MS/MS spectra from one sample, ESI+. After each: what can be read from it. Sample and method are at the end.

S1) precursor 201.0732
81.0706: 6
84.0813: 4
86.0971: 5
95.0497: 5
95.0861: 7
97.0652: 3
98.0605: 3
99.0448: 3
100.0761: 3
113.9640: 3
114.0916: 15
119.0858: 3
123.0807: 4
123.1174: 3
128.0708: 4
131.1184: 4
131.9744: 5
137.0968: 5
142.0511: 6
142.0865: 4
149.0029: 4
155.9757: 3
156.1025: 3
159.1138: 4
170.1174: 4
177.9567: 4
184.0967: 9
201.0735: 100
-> Small ions: 128.0708 C6H10NO2+, 98.0605 C5H8NO+. No confident formula. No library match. Retention time: 1.0 min.

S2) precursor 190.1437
87.0446: 5 <C4H7O2+ (loss of C5H13NO)>
88.0762: 8 <C4H10NO+ (loss of C5H10O2)>
98.0968: 27 <C6H12N+ (loss of C3H8O3)>
113.0600: 12 <C6H9O2+ (loss of C3H11NO)>
116.0708: 37 <C5H10NO2+ (loss of C4H10O)>
121.9663: 9
144.1018: 8 <C7H14NO2+ (loss of C2H6O)>
158.1175: 100 <C8H16NO2+ (loss of CH4O)>
190.1433: 12 <C9H20NO3+ precursor>
-> Likely formula C9H19NO3 ([M+H]+, ion C9H20NO3+). Retention time: 1.0 min.

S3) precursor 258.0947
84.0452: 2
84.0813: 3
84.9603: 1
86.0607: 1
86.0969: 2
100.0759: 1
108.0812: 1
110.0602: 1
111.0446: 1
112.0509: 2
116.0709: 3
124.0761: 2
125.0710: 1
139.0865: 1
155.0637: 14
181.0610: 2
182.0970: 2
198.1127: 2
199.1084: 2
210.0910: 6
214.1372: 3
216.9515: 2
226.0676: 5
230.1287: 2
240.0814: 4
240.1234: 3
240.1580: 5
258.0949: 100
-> Best ion formula, uncertain: C9H17NNaO6+. Another ion of the same compound would help confirm this. Retention time: 0.9 min.

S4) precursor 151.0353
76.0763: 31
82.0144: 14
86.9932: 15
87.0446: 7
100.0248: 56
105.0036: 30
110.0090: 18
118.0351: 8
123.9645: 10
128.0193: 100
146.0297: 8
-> Likely magnesium adduct ion: MgC5H7N2O2+. Retention time: 0.8 min.

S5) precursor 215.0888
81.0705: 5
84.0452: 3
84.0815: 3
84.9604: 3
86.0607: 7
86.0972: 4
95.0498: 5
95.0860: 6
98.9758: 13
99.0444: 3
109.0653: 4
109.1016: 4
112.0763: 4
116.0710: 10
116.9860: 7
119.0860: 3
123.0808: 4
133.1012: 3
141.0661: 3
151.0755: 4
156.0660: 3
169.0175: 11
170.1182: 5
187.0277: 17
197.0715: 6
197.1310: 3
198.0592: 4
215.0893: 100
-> Small ions: 156.0660 C7H10NO3+, 141.0661 C6H9N2O2+. No confident formula. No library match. Retention time: 1.1 min.

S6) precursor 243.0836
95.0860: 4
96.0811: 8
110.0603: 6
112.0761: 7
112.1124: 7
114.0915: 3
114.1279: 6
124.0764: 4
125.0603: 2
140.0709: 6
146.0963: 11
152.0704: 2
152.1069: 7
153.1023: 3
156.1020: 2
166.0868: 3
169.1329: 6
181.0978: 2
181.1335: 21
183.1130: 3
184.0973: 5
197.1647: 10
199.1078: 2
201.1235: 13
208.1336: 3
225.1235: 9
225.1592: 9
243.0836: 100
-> Small ions: 152.0704 C8H10NO2+, 140.0709 C7H10NO2+, 112.0761 C6H10NO+, 110.0603 C6H8NO+, 96.0811 C6H10N+. No confident formula. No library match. Retention time: 1.1 min.

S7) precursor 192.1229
84.0450: 32 <C4H6NO+ (loss of C4H12O3)>
85.0290: 20 <C4H5O2+ (loss of C4H13NO2)>
85.0653: 13 <C5H9O+ (loss of C3H9NO3)>
86.0606: 21 <C4H8NO+ (loss of C4H10O3)>
88.0763: 62 <C4H10NO+ (loss of C4H8O3)>
97.0653: 31 <C6H9O+ (loss of C2H9NO3)>
98.0605: 42 <C5H8NO+ (loss of C3H10O3)>
99.0446: 20 <C5H7O2+ (loss of C3H11NO2)>
100.0760: 19 <C5H10NO+ (loss of C3H8O3)>
101.0601: 12 <C5H9O2+ (loss of C3H9NO2)>
102.0555: 17 <C4H8NO2+ (loss of C4H10O2)>
105.9541: 15
112.0760: 27 <C6H10NO+ (loss of C2H8O3)>
113.0599: 32 <C6H9O2+ (loss of C2H9NO2)>
114.0918: 12 <C6H12NO+ (loss of C2H6O3)>
118.0866: 100 <C5H12NO2+ (loss of C3H6O2)>
123.9646: 71
128.0703: 11 <C6H10NO2+ (loss of C2H8O2)>
130.0866: 11 <C6H12NO2+ (loss of C2H6O2)>
132.1019: 23 <C6H14NO2+ (loss of C2H4O2)>
133.0319: 12
142.0865: 16 <C7H12NO2+ (loss of CH6O2)>
160.0970: 52 <C7H14NO3+ (loss of CH4O)>
164.0698: 19
164.0821: 16
174.0911: 22
174.1122: 73 <C8H16NO3+ (loss of H2O)>
192.1215: 59 <C8H18NO4+ precursor>
-> Likely formula C8H17NO4 ([M+H]+, ion C8H18NO4+). Likely class: Organooxygen compounds. Retention time: 0.9 min.

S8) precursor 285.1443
97.0287: 1 <C5H5O2+ (loss of C8H16N2O3)>
124.0760: 1 <C7H10NO+ (loss of C6H11NO4)>
134.0599: 1 <C8H8NO+ (loss of C5H13NO4)>
138.0548: 1 <C7H8NO2+ (loss of C6H13NO3)>
138.0912: 1 <C8H12NO+ (loss of C5H9NO4)>
178.0860: 1 <C10H12NO2+ (loss of C3H9NO3)>
189.1023: 1 <C11H13N2O+ (loss of C2H8O4)>
193.0977: 1 <C10H13N2O2+ (loss of C3H8O3)>
195.1130: 2 <C10H15N2O2+ (loss of C3H6O3)>
197.0920: 16 <C9H13N2O3+ (loss of C4H8O2)>
224.1154: 7 <C11H16N2O3+•>
225.1233: 7 <C11H17N2O3+ (loss of C2H4O2)>
226.1310: 4 <C11H18N2O3+•>
231.1129: 1 <C13H15N2O2+ (loss of 3 H2O)>
239.1023: 13 <C11H15N2O4+ (loss of C2H6O)>
239.1389: 8 <C12H19N2O3+ (loss of CH2O2)>
241.0811: 1
249.1236: 1 <C13H17N2O3+ (loss of 2 H2O)>
252.1103: 13 <C12H16N2O4+•>
253.1179: 2 <C12H17N2O4+ (loss of CH4O)>
267.1342: 1 <C13H19N2O4+ (loss of H2O)>
270.1209: 17 <C12H18N2O5+•>
285.1442: 100 <C13H21N2O5+ precursor>
-> [M+H]+ of C13H20N2O5, probably Palythene, CC=CNC1=C(OC)C(=NCC(=O)O)CC(O)(CO)C1. Likely class: Carboxylic acids and derivatives. Retention time: 0.9 min.
Structure candidates for C13H20N2O5 [M+H]+, most likely first: Palythene, CC=CNC1=C(OC)C(=NCC(=O)O)CC(O)(CO)C1: 0.76; none of these: 0.24

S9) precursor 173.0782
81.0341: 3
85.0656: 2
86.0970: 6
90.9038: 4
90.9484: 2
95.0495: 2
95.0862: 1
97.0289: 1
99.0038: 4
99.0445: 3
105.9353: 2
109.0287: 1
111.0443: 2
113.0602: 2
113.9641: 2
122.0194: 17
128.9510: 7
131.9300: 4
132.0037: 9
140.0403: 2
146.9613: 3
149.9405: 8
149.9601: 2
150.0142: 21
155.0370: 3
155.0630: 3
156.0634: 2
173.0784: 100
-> Small ions: 99.0445 C5H7O2+, 97.0289 C5H5O2+. No confident formula. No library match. Retention time: 1.0 min.

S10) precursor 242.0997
96.0810: 2 <C6H10N+ (loss of C3H7NaO5)>
98.0604: 3 <C5H8NO+ (loss of C4H9NaO4)>
100.0760: 2 <C5H10NO+ (loss of C4H7NaO4)>
108.0811: 2 <C7H10N+ (loss of C2H7NaO5)>
112.0760: 2 <C6H10NO+ (loss of C3H7NaO4)>
124.0756: 2 <C7H10NO+ (loss of C2H7NaO4)>
150.0910: 2 <C9H12NO+ (loss of H5NaO4)>
151.0752: 4 <C9H11O2+ (loss of H6NNaO3)>
152.1069: 2
156.1021: 2 <C8H14NO2+ (loss of CH3NaO3)>
164.1072: 2
166.0978: 2
178.0863: 4
180.1013: 1
182.0807: 2 <C9H12NO3+ (loss of H5NaO2)>
182.1175: 2
182.1544: 1
183.1136: 2
196.0975: 3
197.1286: 2
201.0735: 15 <C7H14NaO5+ (loss of C2H3N)>
206.1183: 3
206.1548: 2
210.0738: 5 <C8H13NNaO4+ (loss of CH4O)>
224.0895: 7 <C9H15NNaO4+ (loss of H2O)>
224.1289: 7
224.1627: 5
242.0998: 100 <C9H17NNaO5+ precursor>
-> Best ion formula, uncertain: C9H17NNaO5+. Retention time: 1.0 min.

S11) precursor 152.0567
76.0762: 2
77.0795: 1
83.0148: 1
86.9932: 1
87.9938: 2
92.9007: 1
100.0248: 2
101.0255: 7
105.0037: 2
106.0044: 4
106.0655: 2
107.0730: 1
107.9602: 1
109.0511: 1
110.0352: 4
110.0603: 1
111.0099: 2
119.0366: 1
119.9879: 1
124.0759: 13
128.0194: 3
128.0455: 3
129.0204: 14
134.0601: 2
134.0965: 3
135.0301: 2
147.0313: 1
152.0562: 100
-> Composition C5H6N5O+; not identified further. Retention time: 0.8 min.

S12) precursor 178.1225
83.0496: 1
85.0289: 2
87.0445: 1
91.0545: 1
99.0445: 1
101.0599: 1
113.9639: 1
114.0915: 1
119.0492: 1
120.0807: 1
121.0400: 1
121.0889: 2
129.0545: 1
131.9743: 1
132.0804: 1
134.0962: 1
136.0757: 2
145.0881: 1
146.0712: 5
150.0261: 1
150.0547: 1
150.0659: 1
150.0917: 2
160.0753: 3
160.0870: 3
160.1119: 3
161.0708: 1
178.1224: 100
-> Likely formula C11H15NO ([M+H]+, ion C11H16NO+). Retention time: 1.1 min.

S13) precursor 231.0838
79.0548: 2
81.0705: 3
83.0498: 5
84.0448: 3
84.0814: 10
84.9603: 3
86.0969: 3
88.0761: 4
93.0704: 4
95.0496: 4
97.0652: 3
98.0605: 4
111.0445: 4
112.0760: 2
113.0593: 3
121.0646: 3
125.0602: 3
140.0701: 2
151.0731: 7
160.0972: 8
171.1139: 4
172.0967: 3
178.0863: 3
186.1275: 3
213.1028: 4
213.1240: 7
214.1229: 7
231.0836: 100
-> Small ions: 121.0646 C8H9O+, 112.0760 C6H10NO+, 98.0605 C5H8NO+, 95.0496 C6H7O+, 93.0704 C7H9+, 88.0761 C4H10NO+, 84.0448 C4H6NO+, 79.0548 C6H7+. Often a marker: 84.0448 (glutamate or glutamine fragment); isomers are possible. No confident formula. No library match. Retention time: 1.1 min.

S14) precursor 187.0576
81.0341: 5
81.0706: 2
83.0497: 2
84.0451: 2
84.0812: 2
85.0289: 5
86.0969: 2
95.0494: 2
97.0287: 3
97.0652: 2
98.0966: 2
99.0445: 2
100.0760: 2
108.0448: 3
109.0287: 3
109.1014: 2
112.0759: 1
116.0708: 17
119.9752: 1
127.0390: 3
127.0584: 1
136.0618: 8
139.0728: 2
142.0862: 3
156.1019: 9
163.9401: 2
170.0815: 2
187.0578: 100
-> Small ions: 136.0618 C5H6N5+, 108.0448 C6H6NO+. Often a marker: 136.0618 (protonated adenine); isomers are possible. No confident formula. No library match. Retention time: 0.8 min.

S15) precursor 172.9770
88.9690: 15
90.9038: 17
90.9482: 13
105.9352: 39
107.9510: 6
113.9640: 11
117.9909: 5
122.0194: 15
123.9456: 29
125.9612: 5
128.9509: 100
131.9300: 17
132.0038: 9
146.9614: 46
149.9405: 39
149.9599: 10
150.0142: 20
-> Likely inorganic or metal-containing ion. Retention time: 0.8 min.

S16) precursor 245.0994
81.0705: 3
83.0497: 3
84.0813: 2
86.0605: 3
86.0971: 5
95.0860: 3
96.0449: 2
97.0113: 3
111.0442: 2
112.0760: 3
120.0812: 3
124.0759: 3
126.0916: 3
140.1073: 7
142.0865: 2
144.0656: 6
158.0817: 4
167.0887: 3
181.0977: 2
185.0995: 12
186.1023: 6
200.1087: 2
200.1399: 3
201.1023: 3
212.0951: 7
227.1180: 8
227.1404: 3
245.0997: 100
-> Small ions: 142.0865 C7H12NO2+, 140.1073 C8H14NO+, 126.0916 C7H12NO+, 124.0759 C7H10NO+, 120.0812 C8H10N+, 112.0760 C6H10NO+, 95.0860 C7H11+, 86.0605 C4H8NO+, 83.0497 C5H7O+, 81.0705 C6H9+. Often a marker: 120.0812 (phenylalanine immonium); isomers are possible. No confident formula. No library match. Retention time: 1.0 min.

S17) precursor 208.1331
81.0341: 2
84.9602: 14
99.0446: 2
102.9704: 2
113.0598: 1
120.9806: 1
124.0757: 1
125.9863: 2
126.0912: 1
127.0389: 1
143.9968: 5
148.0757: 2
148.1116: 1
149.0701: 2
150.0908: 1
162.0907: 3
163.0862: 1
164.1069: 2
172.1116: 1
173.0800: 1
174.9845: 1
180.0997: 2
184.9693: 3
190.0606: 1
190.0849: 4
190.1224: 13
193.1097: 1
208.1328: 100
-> Best ion formula, uncertain: C12H18NO2+. A better scan would help confirm this. Retention time: 1.1 min.

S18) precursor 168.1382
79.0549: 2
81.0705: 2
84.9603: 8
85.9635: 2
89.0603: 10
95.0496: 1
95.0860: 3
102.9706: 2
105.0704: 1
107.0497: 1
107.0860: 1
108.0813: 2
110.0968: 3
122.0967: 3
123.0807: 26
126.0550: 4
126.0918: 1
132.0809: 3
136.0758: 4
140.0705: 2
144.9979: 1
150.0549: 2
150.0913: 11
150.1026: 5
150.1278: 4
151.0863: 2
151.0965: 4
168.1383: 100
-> Likely formula C10H17NO ([M+H]+, ion C10H18NO+). Retention time: 1.0 min.

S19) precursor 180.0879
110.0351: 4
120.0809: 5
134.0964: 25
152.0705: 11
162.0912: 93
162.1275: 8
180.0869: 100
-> Likely formula C7H9N5O ([M+H]+, ion C7H10N5O+). Retention time: 1.1 min.

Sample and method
Source given for the study: environmental samples
Acquired on: Q Exactive
This injection: material: seawater extracted on PPL resin; time: 20 h; setting: coastal seawater pier; storage ph: 7; dose: 100 ng; treatment: xenobiotic mix spike
Study: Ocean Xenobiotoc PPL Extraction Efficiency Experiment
